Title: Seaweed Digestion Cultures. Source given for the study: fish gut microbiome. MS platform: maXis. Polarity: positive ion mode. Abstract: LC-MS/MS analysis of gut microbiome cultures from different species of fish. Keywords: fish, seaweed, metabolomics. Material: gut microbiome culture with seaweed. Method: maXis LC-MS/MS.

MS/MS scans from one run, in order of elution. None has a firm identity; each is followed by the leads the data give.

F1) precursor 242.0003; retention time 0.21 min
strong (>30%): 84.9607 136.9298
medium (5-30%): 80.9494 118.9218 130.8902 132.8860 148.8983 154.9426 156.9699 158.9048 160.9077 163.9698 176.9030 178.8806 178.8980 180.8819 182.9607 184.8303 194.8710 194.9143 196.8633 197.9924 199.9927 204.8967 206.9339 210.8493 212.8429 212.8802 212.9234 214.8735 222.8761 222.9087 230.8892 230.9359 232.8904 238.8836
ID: Reads as inorganic or metal-containing ion. A better scan would help confirm this. (p = 0.78)

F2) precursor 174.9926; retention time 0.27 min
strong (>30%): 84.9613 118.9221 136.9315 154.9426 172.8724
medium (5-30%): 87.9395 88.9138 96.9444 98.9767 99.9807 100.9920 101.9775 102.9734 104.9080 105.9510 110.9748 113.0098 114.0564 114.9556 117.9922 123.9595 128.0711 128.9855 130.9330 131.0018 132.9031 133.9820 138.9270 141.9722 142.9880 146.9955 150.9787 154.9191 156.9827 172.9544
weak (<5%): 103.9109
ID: Reads as inorganic or metal-containing ion. (p = 0.80)

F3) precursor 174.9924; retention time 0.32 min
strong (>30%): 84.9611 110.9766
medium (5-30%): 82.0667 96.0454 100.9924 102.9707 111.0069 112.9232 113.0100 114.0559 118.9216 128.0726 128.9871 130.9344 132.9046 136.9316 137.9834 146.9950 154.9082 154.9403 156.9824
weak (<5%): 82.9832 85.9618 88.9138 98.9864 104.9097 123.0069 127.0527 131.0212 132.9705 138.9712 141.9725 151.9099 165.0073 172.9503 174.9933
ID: Reads as inorganic or metal-containing ion. (p = 0.80)

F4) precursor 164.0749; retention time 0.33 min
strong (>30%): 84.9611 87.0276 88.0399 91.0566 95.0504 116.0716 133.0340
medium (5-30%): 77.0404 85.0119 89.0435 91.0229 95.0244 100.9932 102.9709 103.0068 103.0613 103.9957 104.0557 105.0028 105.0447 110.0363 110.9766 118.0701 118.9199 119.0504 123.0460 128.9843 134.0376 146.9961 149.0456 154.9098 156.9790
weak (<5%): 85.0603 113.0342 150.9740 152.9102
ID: Composition C6H14NO2S+; not identified further. Much of the strong signal is not assigned to this ion.

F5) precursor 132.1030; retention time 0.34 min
strong (>30%): 86.0981 [C5H12N+ (loss of CH2O2)]
medium (5-30%): 87.1000 110.9768 128.9877
weak (<5%): 87.0291 97.9924 100.9932 118.9218
ID: C6H14NO2+; most likely C6H13NO2 as [M+H]+. No structure assigned. Likely class: Carboxylic acids and derivatives. A better scan would help confirm this. (p = 0.91).
Chance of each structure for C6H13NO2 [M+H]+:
- Leucine, CC(C)CC(N)C(=O)O 0.25
- Isoleucine, CCC(C)C(N)C(=O)O 0.03
- none of these 0.72

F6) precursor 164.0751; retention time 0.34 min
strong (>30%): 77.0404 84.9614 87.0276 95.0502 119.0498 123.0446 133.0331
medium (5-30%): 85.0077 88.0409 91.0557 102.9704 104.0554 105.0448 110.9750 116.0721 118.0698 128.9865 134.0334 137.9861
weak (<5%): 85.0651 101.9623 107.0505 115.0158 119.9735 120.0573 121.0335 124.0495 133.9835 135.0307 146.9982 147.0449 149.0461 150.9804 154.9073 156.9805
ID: Composition C6H14NO2S+; not identified further. Much of the strong signal is not assigned to this ion.

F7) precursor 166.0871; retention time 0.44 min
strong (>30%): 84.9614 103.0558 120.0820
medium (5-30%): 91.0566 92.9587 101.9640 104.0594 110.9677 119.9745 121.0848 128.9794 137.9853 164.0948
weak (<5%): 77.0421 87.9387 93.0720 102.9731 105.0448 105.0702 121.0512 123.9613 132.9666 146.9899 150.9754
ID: Best ion formula, uncertain: C9H12NO2+. A better scan would help confirm this. Much of the strong signal is not assigned to this ion.

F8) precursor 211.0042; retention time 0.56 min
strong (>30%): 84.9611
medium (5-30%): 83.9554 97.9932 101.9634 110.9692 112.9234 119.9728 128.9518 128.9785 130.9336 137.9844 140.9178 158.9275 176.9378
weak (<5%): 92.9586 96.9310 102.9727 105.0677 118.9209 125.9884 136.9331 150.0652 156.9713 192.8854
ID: Reads as inorganic or metal-containing ion. (p = 0.80)

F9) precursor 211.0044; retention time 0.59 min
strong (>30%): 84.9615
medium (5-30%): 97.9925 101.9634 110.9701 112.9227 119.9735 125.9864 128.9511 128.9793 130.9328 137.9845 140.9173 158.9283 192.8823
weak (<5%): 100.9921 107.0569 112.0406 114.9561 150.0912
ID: Reads as inorganic or metal-containing ion. (p = 0.80)

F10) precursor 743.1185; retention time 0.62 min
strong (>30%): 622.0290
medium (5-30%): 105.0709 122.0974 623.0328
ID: Small ions: 122.0974 C8H12N+, 105.0709 C8H9+.

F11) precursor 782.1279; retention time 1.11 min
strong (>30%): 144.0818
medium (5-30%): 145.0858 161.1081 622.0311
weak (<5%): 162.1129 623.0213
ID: Small ions: 161.1081 C10H13N2+, 144.0818 C10H10N+.

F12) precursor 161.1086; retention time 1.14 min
strong (>30%): 143.0743 [C10H9N+•] 144.0816 [C10H10N+ (loss of NH3)]
medium (5-30%): 91.0551 [C7H7+ (loss of C3H6N2)] 115.0554 [C9H7+ (loss of CH6N2)] 117.0705 [C9H9+ (loss of CH4N2)] 145.0850 155.0611
weak (<5%): 103.0552 116.0590 118.0699 127.0562 128.0510 142.0672
ID: Likely Tryptamine, NCCc1c[nH]c2ccccc12 (C10H12N2, [M+H]+). Likely class: Indoles and derivatives. (p = 0.83).
Chance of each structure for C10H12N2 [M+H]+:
- Tryptamine, NCCc1c[nH]c2ccccc12 0.83
- none of these 0.17

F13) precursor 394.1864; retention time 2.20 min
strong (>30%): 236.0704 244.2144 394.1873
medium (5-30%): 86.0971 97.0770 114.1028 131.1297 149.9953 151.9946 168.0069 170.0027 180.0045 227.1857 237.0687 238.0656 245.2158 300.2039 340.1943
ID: Small ions: 131.1297 C5H15N4+, 114.1028 C5H12N3+, 97.0770 C5H9N2+, 86.0971 C5H12N+. Commonly read as 86.0971 (leucine or isoleucine immonium), though other structures fit.

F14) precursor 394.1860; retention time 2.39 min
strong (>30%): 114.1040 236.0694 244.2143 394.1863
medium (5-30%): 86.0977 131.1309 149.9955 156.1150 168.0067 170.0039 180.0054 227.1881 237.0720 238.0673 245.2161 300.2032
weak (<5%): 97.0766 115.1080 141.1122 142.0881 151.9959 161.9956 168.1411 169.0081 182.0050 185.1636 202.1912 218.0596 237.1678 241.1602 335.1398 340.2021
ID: Small ions: 131.1309 C5H15N4+, 86.0977 C5H12N+.

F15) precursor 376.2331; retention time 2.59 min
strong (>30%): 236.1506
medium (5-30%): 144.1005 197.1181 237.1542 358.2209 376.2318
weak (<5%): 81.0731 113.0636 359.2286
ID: Candidate ion formulas, none certain: C16H35NNaO7+, score 0.72. The first would be C16H35NO7 as [M+Na]+. Assuming C16H35NNaO7+: assigned ions: 358.2209 C16H33NNaO6+, 236.1506 C10H22NO5+, 197.1181 C11H17O3+.
